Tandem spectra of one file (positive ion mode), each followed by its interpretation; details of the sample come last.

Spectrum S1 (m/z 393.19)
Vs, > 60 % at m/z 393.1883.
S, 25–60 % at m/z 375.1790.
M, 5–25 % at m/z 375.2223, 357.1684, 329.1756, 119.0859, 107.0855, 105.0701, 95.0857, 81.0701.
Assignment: Low-mass fragments fit 119.0859 C9H11+, 107.0855 C8H11+, 105.0701 C8H9+, 95.0857 C7H11+, 81.0701 C6H9+. RT = 7.6 min

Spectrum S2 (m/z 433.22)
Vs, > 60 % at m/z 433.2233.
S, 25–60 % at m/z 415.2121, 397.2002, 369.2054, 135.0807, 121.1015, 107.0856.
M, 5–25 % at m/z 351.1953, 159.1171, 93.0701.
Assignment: Low-mass fragments fit 135.0807 C9H11O+, 107.0856 C8H11+, 93.0701 C7H9+. RT = 7.7 min

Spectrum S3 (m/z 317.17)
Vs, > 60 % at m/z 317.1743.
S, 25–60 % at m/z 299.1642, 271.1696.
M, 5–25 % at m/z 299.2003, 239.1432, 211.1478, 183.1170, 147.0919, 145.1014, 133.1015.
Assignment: Low-mass fragments fit 147.0919 C9H11N2+. RT = 7.5 min

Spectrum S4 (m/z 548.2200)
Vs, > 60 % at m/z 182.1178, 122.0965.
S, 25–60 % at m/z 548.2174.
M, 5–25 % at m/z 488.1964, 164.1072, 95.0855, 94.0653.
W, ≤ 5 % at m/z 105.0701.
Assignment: Low-mass fragments fit 164.1072 C10H14NO+, 122.0965 C8H12N+, 95.0855 C7H11+, 94.0653 C6H8N+. RT = 7.8 min

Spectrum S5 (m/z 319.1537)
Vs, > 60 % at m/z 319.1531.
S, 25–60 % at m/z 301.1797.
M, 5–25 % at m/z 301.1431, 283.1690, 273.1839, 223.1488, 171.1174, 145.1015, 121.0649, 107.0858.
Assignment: Low-mass fragments fit 171.1174 C13H15+, 121.0649 C8H9O+, 107.0858 C8H11+. RT = 7.9 min

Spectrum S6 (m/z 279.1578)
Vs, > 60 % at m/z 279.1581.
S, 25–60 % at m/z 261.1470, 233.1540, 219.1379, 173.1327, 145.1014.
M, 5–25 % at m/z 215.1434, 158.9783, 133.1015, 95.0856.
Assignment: Low-mass fragments fit 173.1327 C13H17+, 95.0856 C7H11+. RT = 7.6 min

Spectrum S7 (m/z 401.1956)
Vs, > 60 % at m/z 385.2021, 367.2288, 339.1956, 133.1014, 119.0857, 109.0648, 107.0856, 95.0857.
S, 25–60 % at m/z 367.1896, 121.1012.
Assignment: Low-mass fragments fit 119.0857 C9H11+, 109.0648 C7H9O+, 107.0856 C8H11+, 95.0857 C7H11+. RT = 7.8 min

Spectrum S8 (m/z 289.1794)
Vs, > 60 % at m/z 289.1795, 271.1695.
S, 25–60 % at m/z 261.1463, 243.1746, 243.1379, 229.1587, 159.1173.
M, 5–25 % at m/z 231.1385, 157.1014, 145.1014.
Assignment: Unknown. RT = 7.5 min

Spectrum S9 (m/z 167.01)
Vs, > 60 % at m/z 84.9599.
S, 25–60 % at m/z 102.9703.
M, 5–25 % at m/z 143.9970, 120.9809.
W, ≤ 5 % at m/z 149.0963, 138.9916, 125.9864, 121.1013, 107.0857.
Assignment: Reads as calcium adduct ion (CaC3H8N2O2Na+). Confidence 0.86. RT = 7.9 min

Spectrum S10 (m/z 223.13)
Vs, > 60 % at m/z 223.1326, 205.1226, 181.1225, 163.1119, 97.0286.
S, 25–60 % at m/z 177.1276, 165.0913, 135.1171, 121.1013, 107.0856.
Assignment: Low-mass fragments fit 165.0913 C10H13O2+. RT = 7.7 min

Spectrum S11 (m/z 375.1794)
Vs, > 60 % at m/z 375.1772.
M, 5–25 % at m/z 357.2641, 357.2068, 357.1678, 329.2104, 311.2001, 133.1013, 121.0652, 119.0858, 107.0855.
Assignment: Low-mass fragments fit 121.0652 C8H9O+, 119.0858 C9H11+, 107.0855 C8H11+. RT = 8.0 min

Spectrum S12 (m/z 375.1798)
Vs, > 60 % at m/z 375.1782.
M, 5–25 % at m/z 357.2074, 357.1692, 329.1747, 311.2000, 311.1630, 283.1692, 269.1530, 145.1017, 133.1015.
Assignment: Unknown. RT = 7.5 min

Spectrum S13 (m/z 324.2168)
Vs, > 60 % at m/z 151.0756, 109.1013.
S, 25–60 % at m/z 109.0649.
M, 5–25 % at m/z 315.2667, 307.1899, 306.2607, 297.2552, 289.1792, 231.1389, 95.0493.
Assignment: Low-mass fragments fit 151.0756 C9H11O2+, 109.1013 C8H13+, 109.0649 C7H9O+, 95.0493 C6H7O+. RT = 7.8 min

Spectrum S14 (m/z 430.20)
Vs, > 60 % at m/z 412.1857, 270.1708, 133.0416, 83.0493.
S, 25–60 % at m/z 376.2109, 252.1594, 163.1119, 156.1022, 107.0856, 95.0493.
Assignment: Low-mass fragments fit 163.1119 C11H15O+, 156.1022 C8H14NO2+, 107.0856 C8H11+, 95.0493 C6H7O+, 83.0493 C5H7O+. RT = 7.9 min

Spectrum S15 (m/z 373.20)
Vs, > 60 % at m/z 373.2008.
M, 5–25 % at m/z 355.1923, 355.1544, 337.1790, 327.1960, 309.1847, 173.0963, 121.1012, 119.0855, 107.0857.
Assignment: Low-mass fragments fit 119.0855 C9H11+, 107.0857 C8H11+. RT = 7.5 min

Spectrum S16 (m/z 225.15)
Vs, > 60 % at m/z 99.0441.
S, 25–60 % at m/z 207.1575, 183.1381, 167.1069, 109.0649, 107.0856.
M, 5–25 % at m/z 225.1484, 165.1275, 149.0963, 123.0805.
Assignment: Low-mass fragments fit 167.1069 C10H15O2+, 165.1275 C11H17O+, 149.0963 C10H13O+, 123.0805 C8H11O+, 109.0649 C7H9O+, 107.0856 C8H11+, 99.0441 C5H7O2+. RT = 8.0 min

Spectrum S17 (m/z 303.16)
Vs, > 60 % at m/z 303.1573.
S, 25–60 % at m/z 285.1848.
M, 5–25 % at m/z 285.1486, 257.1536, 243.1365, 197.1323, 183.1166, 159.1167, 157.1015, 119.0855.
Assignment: Low-mass fragments fit 119.0855 C9H11+. RT = 7.9 min

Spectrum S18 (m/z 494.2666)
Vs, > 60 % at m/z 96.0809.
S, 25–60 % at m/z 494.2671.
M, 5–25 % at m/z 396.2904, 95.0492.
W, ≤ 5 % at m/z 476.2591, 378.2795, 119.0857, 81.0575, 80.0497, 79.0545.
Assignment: Low-mass fragments fit 96.0809 C6H10N+, 95.0492 C6H7O+. RT = 7.7 min

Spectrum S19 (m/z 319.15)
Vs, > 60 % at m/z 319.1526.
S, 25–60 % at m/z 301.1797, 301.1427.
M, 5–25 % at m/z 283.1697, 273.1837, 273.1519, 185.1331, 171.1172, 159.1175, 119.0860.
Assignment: Low-mass fragments fit 119.0860 C9H11+. RT = 7.6 min

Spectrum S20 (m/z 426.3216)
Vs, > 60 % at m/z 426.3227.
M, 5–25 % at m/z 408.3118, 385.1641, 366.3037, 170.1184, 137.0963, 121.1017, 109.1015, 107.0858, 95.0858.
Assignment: Low-mass fragments fit 137.0963 C9H13O+, 109.1015 C8H13+, 107.0858 C8H11+, 95.0858 C7H11+. RT = 7.8 min

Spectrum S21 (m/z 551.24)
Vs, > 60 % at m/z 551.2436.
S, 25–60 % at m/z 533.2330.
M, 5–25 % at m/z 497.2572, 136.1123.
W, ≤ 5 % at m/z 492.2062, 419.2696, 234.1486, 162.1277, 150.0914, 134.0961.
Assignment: Low-mass fragments fit 162.1277 C11H16N+, 150.0914 C9H12NO+, 136.1123 C9H14N+, 134.0961 C9H12N+. RT = 7.6 min

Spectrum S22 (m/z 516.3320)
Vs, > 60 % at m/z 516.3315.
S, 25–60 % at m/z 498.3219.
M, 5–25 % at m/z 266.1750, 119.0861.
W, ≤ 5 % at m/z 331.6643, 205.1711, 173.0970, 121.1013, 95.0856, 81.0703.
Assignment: Low-mass fragments fit 119.0861 C9H11+, 95.0856 C7H11+, 81.0703 C6H9+. RT = 7.8 min

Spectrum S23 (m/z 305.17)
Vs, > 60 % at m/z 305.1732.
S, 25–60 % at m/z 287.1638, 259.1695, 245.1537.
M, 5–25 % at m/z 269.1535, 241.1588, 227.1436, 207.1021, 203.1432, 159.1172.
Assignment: No annotation. RT = 7.9 min

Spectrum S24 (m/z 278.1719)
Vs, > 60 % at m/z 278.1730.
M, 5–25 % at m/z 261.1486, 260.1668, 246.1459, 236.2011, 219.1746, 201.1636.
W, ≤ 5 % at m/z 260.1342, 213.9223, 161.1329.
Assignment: Unknown. RT = 8.0 min

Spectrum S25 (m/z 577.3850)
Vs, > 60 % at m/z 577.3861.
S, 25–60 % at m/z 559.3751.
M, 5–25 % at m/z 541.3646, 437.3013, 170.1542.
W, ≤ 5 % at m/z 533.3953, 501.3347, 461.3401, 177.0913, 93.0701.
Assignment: Low-mass fragments fit 170.1542 C10H20NO+, 93.0701 C7H9+. RT = 7.9 min

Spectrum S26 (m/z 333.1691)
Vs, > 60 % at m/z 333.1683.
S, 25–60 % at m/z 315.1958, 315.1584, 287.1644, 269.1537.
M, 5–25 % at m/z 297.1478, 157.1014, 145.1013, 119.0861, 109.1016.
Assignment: Low-mass fragments fit 119.0861 C9H11+, 109.1016 C8H13+. RT = 7.8 min

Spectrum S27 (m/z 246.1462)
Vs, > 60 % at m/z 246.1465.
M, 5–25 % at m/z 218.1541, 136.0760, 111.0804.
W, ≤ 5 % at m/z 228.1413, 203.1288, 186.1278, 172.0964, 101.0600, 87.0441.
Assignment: Low-mass fragments fit 136.0760 C8H10NO+, 111.0804 C7H11O+, 101.0600 C5H9O2+, 87.0441 C4H7O2+. RT = 8.0 min

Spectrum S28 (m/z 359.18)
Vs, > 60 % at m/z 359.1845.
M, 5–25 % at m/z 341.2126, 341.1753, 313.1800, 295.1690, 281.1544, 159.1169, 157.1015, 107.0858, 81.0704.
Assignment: Reads as calcium adduct ion (CaC16H33NO3S+). Confidence 0.52. RT = 7.7 min

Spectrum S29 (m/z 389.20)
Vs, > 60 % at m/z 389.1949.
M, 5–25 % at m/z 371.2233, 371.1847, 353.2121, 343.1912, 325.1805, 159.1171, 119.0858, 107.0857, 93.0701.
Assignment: Low-mass fragments fit 119.0858 C9H11+, 107.0857 C8H11+, 93.0701 C7H9+. RT = 7.8 min

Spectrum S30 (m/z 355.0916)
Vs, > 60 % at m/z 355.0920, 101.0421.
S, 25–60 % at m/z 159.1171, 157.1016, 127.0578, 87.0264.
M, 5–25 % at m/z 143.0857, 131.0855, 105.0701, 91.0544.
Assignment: Low-mass fragments fit 143.0857 C11H11+, 131.0855 C10H11+, 105.0701 C8H9+, 91.0544 C7H7+. RT = 7.9 min

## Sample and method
Source given for the study: environmental samples
Instrument: Q Exactive
Latitude and longitude as deposited: 34.85 N, 121.50 W
Material: seawater dissolved organic matter
Extract: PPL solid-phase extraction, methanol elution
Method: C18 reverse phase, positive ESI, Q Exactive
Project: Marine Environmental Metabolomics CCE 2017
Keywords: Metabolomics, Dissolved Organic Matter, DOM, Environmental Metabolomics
